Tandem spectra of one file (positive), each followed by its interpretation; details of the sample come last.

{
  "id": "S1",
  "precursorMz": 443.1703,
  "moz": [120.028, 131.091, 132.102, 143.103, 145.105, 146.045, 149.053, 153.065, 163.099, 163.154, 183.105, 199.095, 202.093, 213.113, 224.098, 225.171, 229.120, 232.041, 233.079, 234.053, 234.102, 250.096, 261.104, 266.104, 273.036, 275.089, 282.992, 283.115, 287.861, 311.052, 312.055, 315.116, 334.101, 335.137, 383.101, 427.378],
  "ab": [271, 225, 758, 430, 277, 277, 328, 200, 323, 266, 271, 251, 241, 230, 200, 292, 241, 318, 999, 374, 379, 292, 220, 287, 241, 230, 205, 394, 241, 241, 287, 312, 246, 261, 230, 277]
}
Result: Ion formula probably C22H28NaO8+. This scan alone may not settle the call. Some main peaks are unassigned, so the spectrum may be mixed. Observed at 73 s.

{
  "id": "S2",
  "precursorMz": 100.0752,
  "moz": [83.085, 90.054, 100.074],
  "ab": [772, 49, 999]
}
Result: Ion formula probably C5H10NO+. This scan alone may not settle the call. Observed at 73 s.

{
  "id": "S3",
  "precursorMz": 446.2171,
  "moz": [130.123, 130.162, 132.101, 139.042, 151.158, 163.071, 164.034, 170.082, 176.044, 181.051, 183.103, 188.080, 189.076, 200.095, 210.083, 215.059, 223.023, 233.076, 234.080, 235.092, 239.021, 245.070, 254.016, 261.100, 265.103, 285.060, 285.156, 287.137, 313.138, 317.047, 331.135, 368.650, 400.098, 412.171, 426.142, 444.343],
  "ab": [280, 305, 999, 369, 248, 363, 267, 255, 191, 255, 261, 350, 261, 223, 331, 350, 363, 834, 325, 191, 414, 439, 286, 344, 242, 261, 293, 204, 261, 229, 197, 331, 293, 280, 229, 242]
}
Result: Small ions: 170.082 C8H12NO3+, 130.123 C7H16NO+. Observed at 79 s.

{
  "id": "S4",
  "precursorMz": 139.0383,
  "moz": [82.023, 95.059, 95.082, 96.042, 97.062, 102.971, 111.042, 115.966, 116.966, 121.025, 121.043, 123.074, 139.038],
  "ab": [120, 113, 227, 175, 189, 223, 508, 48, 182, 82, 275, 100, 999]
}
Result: Ion formula C7H7O3+; adduct and structure open. This scan alone may not settle the call. Observed at 87 s.

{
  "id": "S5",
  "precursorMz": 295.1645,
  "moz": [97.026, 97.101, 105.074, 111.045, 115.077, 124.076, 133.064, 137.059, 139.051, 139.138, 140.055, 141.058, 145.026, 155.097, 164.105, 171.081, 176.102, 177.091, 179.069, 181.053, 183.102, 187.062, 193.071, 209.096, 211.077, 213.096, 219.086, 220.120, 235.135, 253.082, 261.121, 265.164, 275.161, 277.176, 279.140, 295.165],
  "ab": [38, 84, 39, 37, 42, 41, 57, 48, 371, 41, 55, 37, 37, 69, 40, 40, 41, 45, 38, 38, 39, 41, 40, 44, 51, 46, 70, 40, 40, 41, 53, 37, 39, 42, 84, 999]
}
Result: Ion formula probably C15H23N2O4+. This scan alone may not settle the call. Observed at 175 s.

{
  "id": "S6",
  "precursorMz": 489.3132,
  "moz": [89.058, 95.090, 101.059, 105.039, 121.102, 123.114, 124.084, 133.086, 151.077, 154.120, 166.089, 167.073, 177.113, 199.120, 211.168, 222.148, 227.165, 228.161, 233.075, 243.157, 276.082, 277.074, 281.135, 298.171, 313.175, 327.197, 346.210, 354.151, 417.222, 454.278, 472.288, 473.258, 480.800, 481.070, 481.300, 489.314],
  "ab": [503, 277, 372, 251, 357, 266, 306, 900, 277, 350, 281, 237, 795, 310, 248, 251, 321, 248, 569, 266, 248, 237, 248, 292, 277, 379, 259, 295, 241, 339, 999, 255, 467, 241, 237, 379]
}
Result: Precursor loses NH3 to 472.288. Small ions: 121.102 C9H13+. Observed at 211 s.

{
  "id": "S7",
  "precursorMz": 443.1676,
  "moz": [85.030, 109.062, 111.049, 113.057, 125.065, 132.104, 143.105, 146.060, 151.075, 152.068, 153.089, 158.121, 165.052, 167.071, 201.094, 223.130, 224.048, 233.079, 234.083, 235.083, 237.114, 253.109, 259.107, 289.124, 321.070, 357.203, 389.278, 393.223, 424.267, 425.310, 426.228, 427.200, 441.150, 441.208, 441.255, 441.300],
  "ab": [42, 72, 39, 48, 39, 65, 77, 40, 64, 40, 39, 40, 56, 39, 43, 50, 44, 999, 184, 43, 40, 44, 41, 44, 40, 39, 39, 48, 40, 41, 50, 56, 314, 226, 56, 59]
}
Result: Ion formula probably C22H28NaO8+. (p = 0.54). Observed at 222 s.
Peaks:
  m/z 109.062 C5H10NaO+
  m/z 113.057 C4H10NaO2+
  m/z 151.075 C9H11O2+
  m/z 165.052 C7H10NaO3+
  m/z 223.130 C11H20NaO3+
  m/z 233.079 C11H14NaO4+
  m/z 253.109 C13H17O5+ loss of C9H11NaO3

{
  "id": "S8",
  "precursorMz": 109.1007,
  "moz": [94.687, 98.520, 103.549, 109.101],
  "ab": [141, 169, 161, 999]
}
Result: Ion formula probably C8H13+. Possibly formed in the source. Observed at 261 s.

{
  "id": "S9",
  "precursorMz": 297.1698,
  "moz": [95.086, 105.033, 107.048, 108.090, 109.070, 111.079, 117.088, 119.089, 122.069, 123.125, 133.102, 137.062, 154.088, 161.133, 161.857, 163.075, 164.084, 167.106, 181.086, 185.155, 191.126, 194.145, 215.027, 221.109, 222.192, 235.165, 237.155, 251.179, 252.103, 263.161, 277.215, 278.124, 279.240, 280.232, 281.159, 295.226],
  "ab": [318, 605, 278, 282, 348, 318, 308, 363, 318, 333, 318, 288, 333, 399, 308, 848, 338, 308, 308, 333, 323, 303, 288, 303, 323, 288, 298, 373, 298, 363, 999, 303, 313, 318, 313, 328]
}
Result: Ion formula probably C16H25O5+. Some main peaks are unassigned, so the spectrum may be mixed. Observed at 276 s.

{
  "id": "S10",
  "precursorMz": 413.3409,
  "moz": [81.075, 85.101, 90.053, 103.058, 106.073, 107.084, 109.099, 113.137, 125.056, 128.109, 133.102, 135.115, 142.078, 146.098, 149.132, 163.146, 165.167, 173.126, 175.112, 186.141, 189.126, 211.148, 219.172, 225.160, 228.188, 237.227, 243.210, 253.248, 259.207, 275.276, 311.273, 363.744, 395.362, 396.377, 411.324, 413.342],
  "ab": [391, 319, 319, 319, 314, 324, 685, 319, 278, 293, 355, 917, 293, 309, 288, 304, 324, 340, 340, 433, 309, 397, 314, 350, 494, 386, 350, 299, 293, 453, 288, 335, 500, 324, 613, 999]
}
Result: Ion formula probably C28H45O2+. This scan alone may not settle the call. Observed at 486 s.

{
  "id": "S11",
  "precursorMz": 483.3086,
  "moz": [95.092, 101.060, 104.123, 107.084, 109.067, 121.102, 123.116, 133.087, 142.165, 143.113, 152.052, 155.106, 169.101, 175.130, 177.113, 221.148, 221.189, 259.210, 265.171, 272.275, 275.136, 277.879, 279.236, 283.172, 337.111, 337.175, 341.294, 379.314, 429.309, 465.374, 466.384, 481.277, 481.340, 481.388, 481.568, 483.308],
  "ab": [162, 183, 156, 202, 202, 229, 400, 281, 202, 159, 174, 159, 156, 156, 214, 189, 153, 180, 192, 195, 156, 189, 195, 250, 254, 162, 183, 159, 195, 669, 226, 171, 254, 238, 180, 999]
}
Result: Small ions: 169.101 C13H13+, 123.116 C9H15+, 121.102 C9H13+, 101.060 C5H9O2+. Observed at 523 s.

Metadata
Species: Homo sapiens
Instrument: maXis
Preparation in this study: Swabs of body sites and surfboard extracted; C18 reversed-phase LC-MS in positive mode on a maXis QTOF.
Material: skin swab: Nose
Method: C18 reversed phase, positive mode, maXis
Dataset: Surferbiome Ireland
